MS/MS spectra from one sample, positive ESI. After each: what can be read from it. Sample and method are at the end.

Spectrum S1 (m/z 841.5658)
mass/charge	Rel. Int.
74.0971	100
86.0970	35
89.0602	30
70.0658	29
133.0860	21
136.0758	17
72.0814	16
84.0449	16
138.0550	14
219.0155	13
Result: Small ions: 138.0550 C7H8NO2+, 136.0758 C8H10NO+, 133.0860 C6H13O3+, 89.0602 C4H9O2+, 86.0970 C5H12N+. No formula scored well. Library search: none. RT = 1924 s

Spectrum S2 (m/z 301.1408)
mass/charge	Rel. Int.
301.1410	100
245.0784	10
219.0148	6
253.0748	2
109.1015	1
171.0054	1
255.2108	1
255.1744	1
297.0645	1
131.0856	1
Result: Neutral losses: C4H8 to 245.0784. Fragment formulas: 245.0784 C12H14NaO4+, 131.0856 C10H11+, 109.1015 C8H13+. [M+Na]+ of C16H22O4; a weak lead is Dibutyl phthalate, CCCCOC(=O)c1ccccc1C(=O)OCCCC or something close to it. Estimated probability 0.57. RT = 1926 s.
Possible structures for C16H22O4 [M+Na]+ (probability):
  57% Dibutyl phthalate, CCCCOC(=O)c1ccccc1C(=O)OCCCC
  15% Diisobutyl phthalate, CC(C)COC(=O)c1ccccc1C(=O)OCC(C)C
  5% Di-tert-butyl phthalate, CC(C)(C)OC(=O)c1ccccc1C(=O)OC(C)(C)C
  23% not listed

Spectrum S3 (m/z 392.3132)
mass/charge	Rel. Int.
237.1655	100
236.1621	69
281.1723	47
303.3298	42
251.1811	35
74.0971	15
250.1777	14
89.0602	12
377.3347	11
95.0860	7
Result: Small ions: 95.0860 C7H11+, 89.0602 C4H9O2+. No formula scored well. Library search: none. RT = 1927 s

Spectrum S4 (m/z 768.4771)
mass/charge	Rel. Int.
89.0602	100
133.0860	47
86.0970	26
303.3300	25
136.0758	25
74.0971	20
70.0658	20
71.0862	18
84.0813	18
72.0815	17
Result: Small ions: 136.0758 C8H10NO+, 133.0860 C6H13O3+, 89.0602 C4H9O2+. No formula scored well. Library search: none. RT = 1927 s

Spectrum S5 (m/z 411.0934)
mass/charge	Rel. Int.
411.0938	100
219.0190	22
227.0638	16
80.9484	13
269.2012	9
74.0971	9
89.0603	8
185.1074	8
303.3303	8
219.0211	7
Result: No formula scored well. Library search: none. RT = 1932 s

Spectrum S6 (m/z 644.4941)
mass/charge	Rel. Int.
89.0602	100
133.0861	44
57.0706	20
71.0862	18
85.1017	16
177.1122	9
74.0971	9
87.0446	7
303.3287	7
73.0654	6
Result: Fragment formulas: 133.0861 C6H13O3+, 89.0602 C4H9O2+. [M+NH4]+ of C32H66O11; a weak lead is CCCCCCCCCCCCOCCOCCOCCOCCOCCOCCOCCOCCOCCOCCO or something close to it. Likely class: Organooxygen compounds. Estimated probability 0.52. RT = 1942 s.
Possible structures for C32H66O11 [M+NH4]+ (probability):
  34% CCCCCCCCCCCCOCCOCCOCCOCCOCCOCCOCCOCCOCCOCCO
  66% not listed

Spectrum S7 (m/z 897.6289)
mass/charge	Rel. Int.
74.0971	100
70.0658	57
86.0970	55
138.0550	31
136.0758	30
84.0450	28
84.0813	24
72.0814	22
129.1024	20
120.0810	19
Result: Small ions: 138.0550 C7H8NO2+, 136.0758 C8H10NO+, 120.0810 C8H10N+, 86.0970 C5H12N+. No formula scored well. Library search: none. RT = 1944 s

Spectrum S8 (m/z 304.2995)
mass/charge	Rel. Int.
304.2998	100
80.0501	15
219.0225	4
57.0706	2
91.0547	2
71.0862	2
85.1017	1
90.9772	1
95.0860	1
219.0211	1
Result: Assigned ions: 91.0547 C7H7+, 80.0501 C5H6N+, 57.0706 C4H9+. [M]+ of C21H38N; a weak lead is Cetylpyridinium, CCCCCCCCCCCCCCCC[n+]1ccccc1 or something close to it. Likely class: Pyridines and derivatives. Estimated probability 0.51. RT = 1953 s.
Possible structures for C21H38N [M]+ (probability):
  51% Cetylpyridinium, CCCCCCCCCCCCCCCC[n+]1ccccc1
  3% 1-[(4S)-4-methylpentadecyl]pyridin-1-ium, CCCCCCCCCCCC(C)CCC[n+]1ccccc1
  46% not listed

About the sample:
Source: Vipera
Mass spectrometer: Q Exactive HF
Preparation in this study: Venom samples analysed native or reduced with TCEP; top-down LC-MS/MS on Q Exactive HF.
Material: venom
Treatment: reduced with TCEP
Title: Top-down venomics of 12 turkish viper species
Tags: Venom, Top-down proteomics, Top-down venomics
